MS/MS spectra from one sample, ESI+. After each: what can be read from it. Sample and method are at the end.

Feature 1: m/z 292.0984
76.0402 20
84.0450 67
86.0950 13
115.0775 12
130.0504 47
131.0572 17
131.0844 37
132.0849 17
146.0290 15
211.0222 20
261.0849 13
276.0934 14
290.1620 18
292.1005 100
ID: By mass alone: 76.0402 C2H6NO2+. No formula scored well. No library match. Elutes at 1.6 min.

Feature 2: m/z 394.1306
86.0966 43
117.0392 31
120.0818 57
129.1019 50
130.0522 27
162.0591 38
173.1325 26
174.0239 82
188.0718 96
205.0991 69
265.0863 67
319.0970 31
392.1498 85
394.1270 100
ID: Mass differences fit C2H5NO2 to 319.0970, C5H7NO3 to 265.0863. By mass alone: 86.0966 C5H12N+. Often a marker: 86.0966 (leucine or isoleucine immonium); isomers are possible. No formula scored well. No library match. Elutes at 1.7 min.

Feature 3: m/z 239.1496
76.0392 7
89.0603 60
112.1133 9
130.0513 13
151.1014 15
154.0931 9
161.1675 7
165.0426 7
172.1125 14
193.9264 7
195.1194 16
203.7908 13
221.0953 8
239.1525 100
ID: By mass alone: 112.1133 C7H14N+, 89.0603 C4H9O2+, 76.0392 C2H6NO2+. Often a marker: 89.0603 (polyethylene glycol unit); isomers are possible. No formula scored well. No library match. Elutes at 1.7 min.

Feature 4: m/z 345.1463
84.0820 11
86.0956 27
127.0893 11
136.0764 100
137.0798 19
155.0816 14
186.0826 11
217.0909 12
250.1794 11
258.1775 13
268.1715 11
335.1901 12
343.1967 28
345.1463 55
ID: By mass alone: 127.0893 C6H11N2O+, 86.0956 C5H12N+, 84.0820 C5H10N+. Often a marker: 86.0956 (leucine or isoleucine immonium); isomers are possible. No formula scored well. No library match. Elutes at 1.7 min.

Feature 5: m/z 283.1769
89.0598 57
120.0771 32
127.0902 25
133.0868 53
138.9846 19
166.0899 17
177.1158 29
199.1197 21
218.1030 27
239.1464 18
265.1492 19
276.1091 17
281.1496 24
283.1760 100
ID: [M+H]+ of C12H26O7; best candidate, uncertain: Hexaethylene glycol, OCCOCCOCCOCCOCCOCCO. Some main peaks are unassigned, so the spectrum may be mixed. Elutes at 1.8 min.

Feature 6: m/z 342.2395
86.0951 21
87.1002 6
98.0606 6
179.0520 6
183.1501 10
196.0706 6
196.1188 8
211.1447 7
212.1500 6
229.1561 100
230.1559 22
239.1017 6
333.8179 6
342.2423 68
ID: Tentatively diprotin A, CCC(C)C(N)C(=O)N1CCCC1C(=O)NC(C(=O)O)C(C)CC or a related isomer (C17H31N3O4, [M+H]+). Elutes at 2.0 min.
Assigned peaks: m/z 98.0606 C5H8NO+; m/z 179.0520 C13H7O+; m/z 183.1501 C10H19N2O+; m/z 211.1447 C11H19N2O2+; m/z 229.1561 C11H21N2O3+; m/z 230.1559 C15H20NO+; m/z 342.2423 C17H32N3O4+ precursor
Structure candidates for C17H31N3O4 [M+H]+, most likely first: diprotin A, CCC(C)C(N)C(=O)N1CCCC1C(=O)NC(C(=O)O)C(C)CC: 34%; Ile-Pro-Leu, CCC(C)C(N)C(=O)N1CCCC1C(=O)NC(CC(C)C)C(=O)O: 5%; Leu-Pro-Ile, CCC(C)C(NC(=O)C1CCCN1C(=O)C(N)CC(C)C)C(=O)O: 4%; CCC(C)C(N)C(=O)N1CCC(C(=O)NC(C(=O)O)C(C)C)CC1: 3%; not listed: 54%

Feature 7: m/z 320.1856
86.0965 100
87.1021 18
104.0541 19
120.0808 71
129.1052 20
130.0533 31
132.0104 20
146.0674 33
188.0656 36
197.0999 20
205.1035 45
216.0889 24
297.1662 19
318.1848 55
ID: By mass alone: 86.0965 C5H12N+. Often a marker: 86.0965 (leucine or isoleucine immonium); isomers are possible. No formula scored well. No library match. Elutes at 2.1 min.

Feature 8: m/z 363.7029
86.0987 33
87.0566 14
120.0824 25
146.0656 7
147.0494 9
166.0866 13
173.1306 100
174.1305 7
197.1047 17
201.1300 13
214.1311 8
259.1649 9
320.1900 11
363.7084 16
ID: By mass alone: 87.0566 C3H7N2O+, 86.0987 C5H12N+. Often a marker: 86.0987 (leucine or isoleucine immonium); isomers are possible. No formula scored well. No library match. Elutes at 2.1 min.

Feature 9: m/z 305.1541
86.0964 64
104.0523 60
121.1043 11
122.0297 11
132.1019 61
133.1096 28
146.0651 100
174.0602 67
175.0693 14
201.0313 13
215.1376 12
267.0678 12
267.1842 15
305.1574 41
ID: Ion formula probably C13H25N2O4S+. Likely class: Carboxylic acids and derivatives. Elutes at 2.2 min.
Assigned peaks: m/z 86.0964 C5H12N+; m/z 104.0523 C4H10NS+; m/z 122.0297 C3H8NO2S+; m/z 132.1019 C6H14NO2+; m/z 146.0651 C6H12NOS+; m/z 174.0602 C7H12NO2S+; m/z 305.1574 C13H25N2O4S+ precursor
Structure candidates for C13H24N2O4S [M+H]+, most likely first: N-acetyl-methionyl-leucine, CSCCC(NC(C)=O)C(=O)NC(CC(C)C)C(=O)O: 22%; N-acetyl-methionyl-isoleucine, CCC(C)C(NC(=O)C(CCSC)NC(C)=O)C(=O)O: 17%; not listed: 61%

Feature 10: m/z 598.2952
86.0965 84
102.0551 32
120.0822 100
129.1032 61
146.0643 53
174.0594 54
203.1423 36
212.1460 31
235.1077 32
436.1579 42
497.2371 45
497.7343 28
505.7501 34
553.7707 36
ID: By mass alone: 102.0551 C4H8NO2+, 86.0965 C5H12N+. Often a marker: 86.0965 (leucine or isoleucine immonium); isomers are possible. No formula scored well. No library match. Elutes at 2.4 min.

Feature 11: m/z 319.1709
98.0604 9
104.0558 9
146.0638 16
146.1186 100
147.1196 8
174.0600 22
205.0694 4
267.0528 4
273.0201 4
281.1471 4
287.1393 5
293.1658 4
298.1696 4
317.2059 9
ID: Ion formula probably C14H27N2O4S+. Elutes at 2.5 min.
Assigned peaks: m/z 98.0604 C5H8NO+; m/z 146.0638 C6H12NOS+; m/z 146.1186 C7H16NO2+; m/z 174.0600 C7H12NO2S+; m/z 205.0694 C12H13OS+

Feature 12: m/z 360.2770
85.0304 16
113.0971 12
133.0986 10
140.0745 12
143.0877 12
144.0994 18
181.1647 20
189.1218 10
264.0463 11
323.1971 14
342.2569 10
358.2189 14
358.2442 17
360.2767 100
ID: By mass alone: 85.0304 C4H5O2+. No formula scored well. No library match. Elutes at 2.8 min.

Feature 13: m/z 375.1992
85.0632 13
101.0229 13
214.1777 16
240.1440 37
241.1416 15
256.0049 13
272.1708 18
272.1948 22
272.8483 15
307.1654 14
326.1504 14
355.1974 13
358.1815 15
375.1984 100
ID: No formula scored well. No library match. Elutes at 2.8 min.

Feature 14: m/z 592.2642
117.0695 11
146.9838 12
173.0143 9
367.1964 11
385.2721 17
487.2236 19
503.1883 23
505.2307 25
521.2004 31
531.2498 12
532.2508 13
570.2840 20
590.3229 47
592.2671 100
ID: Ion formula probably C28H44NNaO9P+. Likely class: Glycerophospholipids. This ion alone may not settle the call. Elutes at 3.8 min.
Assigned peaks: m/z 503.1883 C24H33NaO8P+; m/z 521.2004 C24H35NaO9P+; m/z 531.2498 C27H41NaO7P+; m/z 592.2671 C28H44NNaO9P+ precursor

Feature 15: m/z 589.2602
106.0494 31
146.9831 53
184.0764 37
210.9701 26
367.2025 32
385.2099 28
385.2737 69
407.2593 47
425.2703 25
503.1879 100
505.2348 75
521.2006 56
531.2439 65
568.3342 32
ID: Mass differences fit C5H8 to 521.2006. By mass alone: 106.0494 C3H8NO3+. No formula scored well. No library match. Elutes at 3.8 min.

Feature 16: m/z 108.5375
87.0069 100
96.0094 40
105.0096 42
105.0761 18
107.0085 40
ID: No formula scored well. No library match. Elutes at 4.1 min.

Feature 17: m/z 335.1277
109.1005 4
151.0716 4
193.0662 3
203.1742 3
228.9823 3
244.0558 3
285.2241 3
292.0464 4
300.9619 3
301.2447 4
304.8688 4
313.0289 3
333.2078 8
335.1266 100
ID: The ion is C19H20NaO4+. This ion alone may not settle the call. Elutes at 4.7 min.

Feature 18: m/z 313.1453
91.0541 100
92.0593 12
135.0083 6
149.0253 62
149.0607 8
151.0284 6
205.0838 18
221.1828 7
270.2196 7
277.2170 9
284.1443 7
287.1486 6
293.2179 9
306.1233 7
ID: Tentatively Benzyl butyl phthalate, CCCCOC(=O)c1ccccc1C(=O)OCc1ccccc1 or a related isomer (C19H20O4, [M+H]+). Likely class: Benzene and substituted derivatives. This scan alone may not settle the call. Elutes at 4.7 min.
Assigned peaks: m/z 91.0541 C7H7+; m/z 149.0253 C8H5O3+; m/z 149.0607 C9H9O2+
Structure candidates for C19H20O4 [M+H]+, most likely first: Benzyl butyl phthalate, CCCCOC(=O)c1ccccc1C(=O)OCc1ccccc1: 52%; not listed: 48%

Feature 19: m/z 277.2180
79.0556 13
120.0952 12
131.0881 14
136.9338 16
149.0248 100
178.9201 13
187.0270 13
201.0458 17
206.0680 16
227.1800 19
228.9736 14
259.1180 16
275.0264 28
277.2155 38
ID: Ion formula probably C16H30NaO2+. This ion alone may not settle the call. Some main peaks are unassigned, so the spectrum may be mixed. Elutes at 4.7 min.

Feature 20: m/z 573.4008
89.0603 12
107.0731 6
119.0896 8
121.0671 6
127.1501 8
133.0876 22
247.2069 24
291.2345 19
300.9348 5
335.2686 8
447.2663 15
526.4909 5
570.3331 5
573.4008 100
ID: Ion C31H57O9+, likely [M+H]+ of C31H56O9; structure open. Elutes at 5.1 min.
Assigned peaks: m/z 121.0671 C8H9O+; m/z 127.1501 C9H19+; m/z 247.2069 C17H27O+; m/z 291.2345 C19H31O2+; m/z 447.2663 C22H39O9+; m/z 573.4008 C31H57O9+ precursor
Structure candidates for C31H56O9 [M+H]+, most likely first: CCCCCCCCCc1ccc(OCCOCCOCCOCCOCCOCCOCCOCCO)cc1: 43%; CCCCCC(C)(CC)c1ccc(OCCOCCOCCOCCOCCOCCOCCOCCO)cc1: 4%; CCCCC(CCCC)c1ccc(OCCOCCOCCOCCOCCOCCOCCOCCO)cc1: 3%; not listed: 50%

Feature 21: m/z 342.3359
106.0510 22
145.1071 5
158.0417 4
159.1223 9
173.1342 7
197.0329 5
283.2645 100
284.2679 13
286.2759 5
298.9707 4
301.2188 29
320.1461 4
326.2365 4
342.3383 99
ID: Ion formula probably C21H44NO2+. This scan alone may not settle the call. Elutes at 5.1 min.
Assigned peaks: m/z 283.2645 C18H35O2+; m/z 286.2759 C17H36NO2+; m/z 342.3383 C21H44NO2+ precursor

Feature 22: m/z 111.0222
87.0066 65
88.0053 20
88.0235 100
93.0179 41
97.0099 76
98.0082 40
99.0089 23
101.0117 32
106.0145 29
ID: No formula scored well. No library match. Elutes at 5.4 min.

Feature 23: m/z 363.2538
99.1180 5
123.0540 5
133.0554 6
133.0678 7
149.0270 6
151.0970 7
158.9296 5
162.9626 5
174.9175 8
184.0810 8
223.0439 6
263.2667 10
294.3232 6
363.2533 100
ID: By mass alone: 99.1180 C7H15+. No formula scored well. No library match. Elutes at 5.6 min.

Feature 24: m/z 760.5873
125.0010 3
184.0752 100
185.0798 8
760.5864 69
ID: Ion C42H83NO8P+, likely [M+H]+ of C42H82NO8P; structure open. This scan alone may not settle the call. Elutes at 5.9 min.

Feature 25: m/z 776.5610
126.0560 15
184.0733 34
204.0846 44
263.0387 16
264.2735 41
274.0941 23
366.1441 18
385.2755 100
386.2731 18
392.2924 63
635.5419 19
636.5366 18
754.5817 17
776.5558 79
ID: Ion formula probably C45H79NO7P+. Likely class: Glycerophospholipids. Elutes at 6.4 min.
Assigned peaks: m/z 126.0560 C6H8NO2+; m/z 184.0733 C5H15NO4P+; m/z 264.2735 C18H34N+; m/z 392.2924 C20H43NO4P+; m/z 776.5558 C45H79NO7P+ precursor

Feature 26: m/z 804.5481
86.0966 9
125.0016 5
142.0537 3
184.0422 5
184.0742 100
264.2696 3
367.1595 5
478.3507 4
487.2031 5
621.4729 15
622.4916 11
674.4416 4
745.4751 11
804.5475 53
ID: Mass differences fit C3H9N to 745.4751. By mass alone: 86.0966 C5H12N+. No formula scored well. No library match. Elutes at 7.2 min.

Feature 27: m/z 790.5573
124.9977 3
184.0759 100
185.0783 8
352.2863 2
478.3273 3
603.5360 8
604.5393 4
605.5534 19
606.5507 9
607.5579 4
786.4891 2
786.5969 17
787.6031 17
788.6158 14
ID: Ion C42H81NO10P+, likely [M+H]+ of C42H80NO10P; structure open. This scan alone may not settle the call. Elutes at 8.1 min.
Assigned peaks: m/z 605.5534 C39H73O4+; m/z 606.5507 C38H72NO4+

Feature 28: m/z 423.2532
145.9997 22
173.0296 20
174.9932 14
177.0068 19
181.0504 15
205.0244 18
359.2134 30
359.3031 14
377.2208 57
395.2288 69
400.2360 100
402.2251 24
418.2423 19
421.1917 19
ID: No formula scored well. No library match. Elutes at 8.6 min.

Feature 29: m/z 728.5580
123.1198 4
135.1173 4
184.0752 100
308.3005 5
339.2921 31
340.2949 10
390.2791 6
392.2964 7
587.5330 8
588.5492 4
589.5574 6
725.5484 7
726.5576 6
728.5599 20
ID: The ion is C41H79NO7P+. This scan alone may not settle the call. Elutes at 10.8 min.
Assigned peaks: m/z 308.3005 C20H38NO+; m/z 339.2921 C21H39O3+; m/z 588.5492 C35H75NO3P+; m/z 728.5599 C41H79NO7P+ precursor

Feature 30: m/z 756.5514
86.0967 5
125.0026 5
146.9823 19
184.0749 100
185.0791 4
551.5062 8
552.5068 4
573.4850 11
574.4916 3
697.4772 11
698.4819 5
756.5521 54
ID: Tentatively the lipid PC 34:3 (C42H78NO8P, [M+H]+). This scan alone may not settle the call. Elutes at 11.3 min.
Assigned peaks: m/z 86.0967 C5H12N+; m/z 551.5062 C35H67O4+; m/z 697.4772 C39H70O8P+; m/z 756.5521 C42H79NO8P+ precursor

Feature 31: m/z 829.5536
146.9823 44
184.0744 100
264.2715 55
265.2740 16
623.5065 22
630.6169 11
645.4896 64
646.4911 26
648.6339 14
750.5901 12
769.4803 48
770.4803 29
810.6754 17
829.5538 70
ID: Ion formula probably C46H80NNaO8P+. The selected precursor is its M+1 isotope peak. Elutes at 14.6 min.

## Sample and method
Organism or sample type: Mus musculus
MS platform: maXis
Treatment: saline, Streptococcus
Material: brain
Study: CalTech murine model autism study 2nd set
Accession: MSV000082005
